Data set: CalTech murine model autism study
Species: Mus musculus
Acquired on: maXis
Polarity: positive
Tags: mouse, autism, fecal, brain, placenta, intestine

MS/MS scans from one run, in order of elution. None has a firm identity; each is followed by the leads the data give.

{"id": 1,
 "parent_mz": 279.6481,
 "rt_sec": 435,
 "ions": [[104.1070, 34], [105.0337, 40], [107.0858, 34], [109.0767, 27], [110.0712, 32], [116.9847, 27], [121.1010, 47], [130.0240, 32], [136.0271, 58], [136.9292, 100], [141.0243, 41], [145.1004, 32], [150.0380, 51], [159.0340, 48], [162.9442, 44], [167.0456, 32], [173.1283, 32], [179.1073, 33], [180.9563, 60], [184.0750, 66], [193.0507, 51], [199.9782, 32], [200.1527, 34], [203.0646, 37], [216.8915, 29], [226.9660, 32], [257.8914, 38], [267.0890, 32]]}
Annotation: No formula scored well. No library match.

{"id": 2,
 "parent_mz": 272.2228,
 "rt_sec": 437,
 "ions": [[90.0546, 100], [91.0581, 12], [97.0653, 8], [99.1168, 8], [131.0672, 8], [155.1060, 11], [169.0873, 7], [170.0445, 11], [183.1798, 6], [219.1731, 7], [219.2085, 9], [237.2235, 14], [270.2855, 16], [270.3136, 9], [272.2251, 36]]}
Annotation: C15H30NO3+; most likely C15H29NO3 as [M+H]+. No structure assigned. A better scan would help confirm this. (p = 0.78).
Assigned peaks: 90.0546 C3H8NO2+; 97.0653 C6H9O+; 99.1168 C7H15+; 155.1060 C9H15O2+

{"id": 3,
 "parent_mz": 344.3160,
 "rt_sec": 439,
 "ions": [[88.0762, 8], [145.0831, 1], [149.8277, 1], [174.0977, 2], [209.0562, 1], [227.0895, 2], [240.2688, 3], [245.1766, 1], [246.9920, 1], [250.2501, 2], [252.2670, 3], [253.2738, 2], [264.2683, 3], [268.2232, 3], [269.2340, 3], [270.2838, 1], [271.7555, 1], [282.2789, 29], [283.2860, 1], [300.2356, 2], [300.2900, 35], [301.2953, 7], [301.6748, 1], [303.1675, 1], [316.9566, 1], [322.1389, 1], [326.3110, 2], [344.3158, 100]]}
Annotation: C20H42NO3+; most likely C20H41NO3 as [M+H]+. No structure assigned. (p = 0.70).
Assigned peaks: 88.0762 C4H10NO+; 240.2688 C16H34N+; 264.2683 C18H34N+; 282.2789 C18H36NO+; 300.2900 C18H38NO2+; 344.3158 precursor

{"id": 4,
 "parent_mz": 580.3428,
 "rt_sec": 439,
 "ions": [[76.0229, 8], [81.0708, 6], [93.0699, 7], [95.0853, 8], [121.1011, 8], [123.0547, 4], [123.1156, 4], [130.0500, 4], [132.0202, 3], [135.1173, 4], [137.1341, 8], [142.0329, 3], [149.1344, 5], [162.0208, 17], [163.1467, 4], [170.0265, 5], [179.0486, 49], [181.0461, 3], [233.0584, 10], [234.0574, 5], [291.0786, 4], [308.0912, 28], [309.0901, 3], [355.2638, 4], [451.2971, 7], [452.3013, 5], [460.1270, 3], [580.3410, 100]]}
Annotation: [M+H]+ of C30H49N3O6S; a weak lead is CC(C)=CCCC(C)=CCCC(C)=CCCC(C)=CCSCC(NC(=O)CCC(N)C(=O)O)C(=O)NCC(=O)O or something close to it. (p = 0.62).
Assigned peaks: 93.0699 C7H9+; 95.0853 C7H11+; 121.1011 C9H13+; 123.0547 C6H7N2O+; 130.0500 C5H8NO3+; 135.1173 C10H15+; 142.0329 C6H8NOS+; 170.0265 C7H8NO2S+; 181.0461 C4H9N2O6+; 233.0584 C8H13N2O4S+; 234.0574 C12H12NO2S+; 355.2638 C24H35O2+; 451.2971 C25H43N2O3S+; 452.3013 C25H42NO6+; 580.3410 precursor
Candidates for C30H49N3O6S [M+H]+, with the chance of each: 0.62 CC(C)=CCCC(C)=CCCC(C)=CCCC(C)=CCSCC(NC(=O)CCC(N)C(=O)O)C(=O)NCC(=O)O; 0.09 CC(C)=CCCC(C)=CCCC(C)=CCCC(C)=CCNC(CCC(=O)NC(CS)C(=O)NCC(=O)O)C(=O)O; 0.29 none of these

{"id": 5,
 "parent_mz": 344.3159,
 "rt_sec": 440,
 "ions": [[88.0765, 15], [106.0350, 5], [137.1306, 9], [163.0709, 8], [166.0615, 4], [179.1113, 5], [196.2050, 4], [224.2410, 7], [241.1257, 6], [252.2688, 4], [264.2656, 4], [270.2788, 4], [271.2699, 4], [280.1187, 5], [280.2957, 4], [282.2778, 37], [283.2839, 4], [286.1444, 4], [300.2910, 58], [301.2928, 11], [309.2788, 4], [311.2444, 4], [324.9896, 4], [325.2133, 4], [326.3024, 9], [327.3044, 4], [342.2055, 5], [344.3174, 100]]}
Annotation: Composition C20H42NO3+; not identified further. A better scan would help confirm this.

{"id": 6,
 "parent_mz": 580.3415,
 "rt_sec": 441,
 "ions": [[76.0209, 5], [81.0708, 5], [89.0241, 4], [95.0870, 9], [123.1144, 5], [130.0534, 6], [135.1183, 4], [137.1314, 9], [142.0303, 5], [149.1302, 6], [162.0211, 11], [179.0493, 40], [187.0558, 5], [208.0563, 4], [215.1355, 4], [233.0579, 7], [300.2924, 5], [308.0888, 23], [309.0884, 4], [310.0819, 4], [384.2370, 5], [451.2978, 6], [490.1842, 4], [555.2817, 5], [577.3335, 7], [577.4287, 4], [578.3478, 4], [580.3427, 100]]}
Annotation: Ion formula probably C30H50N3O6S+. (p = 0.61).
Assigned peaks: 76.0209 C2H6NS+; 81.0708 C6H9+; 89.0241 C3H5O3+; 130.0534 C8H6N2+•; 137.1314 C10H17+; 208.0563 C5H10N3O6+; 384.2370 C20H34NO6+; 451.2978 C25H43N2O3S+; 580.3427 precursor
Candidates for C30H49N3O6S [M+H]+, with the chance of each: 0.38 CC(C)=CCCC(C)=CCCC(C)=CCCC(C)=CCNC(CCC(=O)NC(CS)C(=O)NCC(=O)O)C(=O)O; 0.15 CC(C)=CCCC(C)=CCCC(C)=CCCC(C)=CCSCC(NC(=O)CCC(N)C(=O)O)C(=O)NCC(=O)O; 0.47 none of these

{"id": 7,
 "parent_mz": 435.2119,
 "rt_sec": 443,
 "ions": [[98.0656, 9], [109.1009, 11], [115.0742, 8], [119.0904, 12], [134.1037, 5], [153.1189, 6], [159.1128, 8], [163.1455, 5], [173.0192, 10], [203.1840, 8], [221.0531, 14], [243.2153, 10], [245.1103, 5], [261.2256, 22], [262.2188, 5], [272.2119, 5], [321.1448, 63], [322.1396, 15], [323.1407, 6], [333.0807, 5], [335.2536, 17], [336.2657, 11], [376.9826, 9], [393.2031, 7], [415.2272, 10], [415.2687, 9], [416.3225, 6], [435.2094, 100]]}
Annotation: By mass alone: 159.1128 C7H15N2O2+, 109.1009 C8H13+. No formula scored well. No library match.

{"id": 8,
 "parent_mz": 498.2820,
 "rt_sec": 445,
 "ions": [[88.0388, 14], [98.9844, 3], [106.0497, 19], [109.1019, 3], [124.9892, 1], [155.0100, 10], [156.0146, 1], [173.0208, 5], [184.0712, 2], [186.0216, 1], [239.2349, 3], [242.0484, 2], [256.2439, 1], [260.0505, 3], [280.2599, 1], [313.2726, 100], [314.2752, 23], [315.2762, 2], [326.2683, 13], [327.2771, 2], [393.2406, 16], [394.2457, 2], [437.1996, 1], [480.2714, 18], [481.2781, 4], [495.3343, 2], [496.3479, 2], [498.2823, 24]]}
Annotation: Likely the lipid LPS 16:0 (C22H44NO9P, [M+H]+). (p = 0.74).
Assigned peaks: 88.0388 C3H6NO2+; 106.0497 C3H8NO3+; 155.0100 C3H8O5P+; 173.0208 C3H10O6P+; 313.2726 C19H37O3+; 326.2683 C19H36NO3+; 393.2406 C19H38O6P+; 480.2714 C22H43NO8P+; 498.2823 precursor
